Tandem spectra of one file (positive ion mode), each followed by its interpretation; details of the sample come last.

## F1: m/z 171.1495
171.149|999(precursor) 153.091|52 148.977|251 148.019|90 130.967|83
130.050|44 125.961|47 125.096|59(C8H13O+ (CH6N2 lost)) 125.060|60 109.101|59(C8H13+ (CH6N2O lost))
107.086|46(C8H11+ (CH8N2O lost)) 97.101|54(C7H13+ (C2H6N2O lost)) 89.071|611(C3H9N2O+ (C6H10 lost)) 83.086|111(C6H11+ (C3H8N2O lost)) 81.070|46(C6H9+ (C3H10N2O lost))
72.045|343(C3H6NO+ (C6H13N lost)) 57.070|41(C4H9+) 55.055|69(C4H7+)
ID: [M+H]+ of C9H18N2O; best candidate, uncertain: 3-Cyclohexyl-1,1-dimethylurea, CN(C)C(=O)NC1CCCCC1. Estimated probability 0.51. It comes off at 208 s.
Structure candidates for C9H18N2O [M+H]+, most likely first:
- 3-Cyclohexyl-1,1-dimethylurea, CN(C)C(=O)NC1CCCCC1 0.51
- other 0.49

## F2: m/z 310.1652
266.111|86 265.107|999(C14H17O5+ (C2H7N lost)) 203.107|20 168.078|293(C9H12O3+•) 167.070|22
139.039|25 59.049|23
ID: C16H24NO5+; most likely C16H20O5 as [M+NH4]+. No structure assigned. Estimated probability 0.86. It comes off at 224 s.

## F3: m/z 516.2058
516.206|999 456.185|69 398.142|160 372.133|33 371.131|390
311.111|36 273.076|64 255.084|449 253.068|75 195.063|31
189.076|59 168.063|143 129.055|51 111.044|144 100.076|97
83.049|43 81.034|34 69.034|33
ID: Precursor loses C2H4O2 to 456.185. Fragments with one fitting formula: 129.055 C6H9O3+, 111.044 C6H7O2+, 100.076 C5H10NO+, 83.049 C5H7O+, 81.034 C5H5O+, 69.034 C4H5O+. Candidate ion formulas, none certain: C27H34NO7S+ (94% of fragment height); C21H35NNaO12+ (97% of fragment height). It comes off at 214 s.

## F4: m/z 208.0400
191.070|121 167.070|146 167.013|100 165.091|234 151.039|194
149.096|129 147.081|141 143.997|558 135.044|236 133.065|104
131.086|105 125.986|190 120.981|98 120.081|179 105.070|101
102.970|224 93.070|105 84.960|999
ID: Not annotated. It comes off at 216 s.

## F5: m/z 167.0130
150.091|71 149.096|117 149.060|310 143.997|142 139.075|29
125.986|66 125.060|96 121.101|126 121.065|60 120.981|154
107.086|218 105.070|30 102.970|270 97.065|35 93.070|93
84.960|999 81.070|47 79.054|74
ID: Reads as calcium adduct ion (CaC5H7N2O2+). Estimated probability 0.54. It comes off at 205 s.

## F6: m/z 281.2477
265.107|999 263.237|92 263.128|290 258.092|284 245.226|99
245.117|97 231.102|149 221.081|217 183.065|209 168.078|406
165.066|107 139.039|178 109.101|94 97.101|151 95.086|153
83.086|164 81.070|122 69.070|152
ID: The ion is C18H33O2+. This scan alone may not settle the call. Much of the strong signal is not assigned to this ion. It comes off at 222 s.

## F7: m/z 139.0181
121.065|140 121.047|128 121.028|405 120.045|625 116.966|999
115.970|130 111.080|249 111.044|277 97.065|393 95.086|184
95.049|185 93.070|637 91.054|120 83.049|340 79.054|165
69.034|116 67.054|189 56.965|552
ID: No confident match or formula. It comes off at 201 s.

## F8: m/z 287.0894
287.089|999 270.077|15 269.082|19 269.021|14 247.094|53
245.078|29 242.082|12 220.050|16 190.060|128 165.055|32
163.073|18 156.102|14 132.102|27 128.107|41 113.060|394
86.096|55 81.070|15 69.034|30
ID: Fragments with one fitting formula: 132.102 C6H14NO2+, 128.107 C7H14NO+, 113.060 C6H9O2+, 86.096 C5H12N+, 69.034 C4H5O+. It comes off at 224 s.

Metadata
Species: Alternaria
MS platform: Q Exactive
Study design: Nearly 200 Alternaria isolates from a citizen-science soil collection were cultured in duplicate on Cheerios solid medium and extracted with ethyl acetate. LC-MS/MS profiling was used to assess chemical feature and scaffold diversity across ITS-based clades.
Time: 3 weeks
Material: fungal culture extract
Method: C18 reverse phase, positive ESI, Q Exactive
Extract: ethyl acetate
Data set: Chemical and Genetic Fungal Diversity
